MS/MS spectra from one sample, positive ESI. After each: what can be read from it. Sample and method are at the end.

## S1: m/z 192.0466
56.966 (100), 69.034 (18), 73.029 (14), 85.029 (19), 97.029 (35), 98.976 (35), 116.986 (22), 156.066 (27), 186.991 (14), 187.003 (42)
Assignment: No confident formula. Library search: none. Collision energy 27.5.

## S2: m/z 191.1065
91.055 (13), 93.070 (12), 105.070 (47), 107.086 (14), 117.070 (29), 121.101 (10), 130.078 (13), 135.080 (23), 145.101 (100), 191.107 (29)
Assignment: Likely CCC=Cc1oc(O)c2c1CCC=C2 (C12H14O2, [M+H]+). Collision energy 27.5.
Peak assignments: m/z 191.107 C12H15O2+ precursor; m/z 145.101 C11H13+ (loss of CH2O2); m/z 135.080 C9H11O+ (loss of C3H4O); m/z 130.078 C10H10+•; m/z 121.101 C9H13+ (loss of C3H2O2); m/z 117.070 C9H9+ (loss of C3H6O2); m/z 107.086 C8H11+ (loss of C4H4O2); m/z 105.070 C8H9+ (loss of C4H6O2); m/z 93.070 C7H9+ (loss of C5H6O2); m/z 91.055 C7H7+
Possible structures for C12H14O2 [M+H]+ (probability): CCC=Cc1oc(O)c2c1CCC=C2 (0.72); none of these (0.28)

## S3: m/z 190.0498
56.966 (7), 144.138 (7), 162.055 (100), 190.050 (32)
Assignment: Likely Kynurenic acid, O=C(O)c1cc(=O)c2ccccc2[nH]1 (C10H7NO3, [M+H]+). Collision energy 27.5.
Peak assignments: m/z 190.050 C10H8NO3+ precursor; m/z 162.055 C9H8NO2+ (loss of CO)
Possible structures for C10H7NO3 [M+H]+ (probability): Kynurenic acid, O=C(O)c1cc(=O)c2ccccc2[nH]1 (0.75); 8-hydroxy-2-quinolinecarboxylic acid, O=C(O)c1ccc2cccc(O)c2n1 (0.05); none of these (0.20)

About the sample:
Organism listed for the study: Liriodendron chinense
Acquired on: Q Exactive
Dataset: Reference metabolome of Liriodendron chinense, several tissues, redundant spectra removed
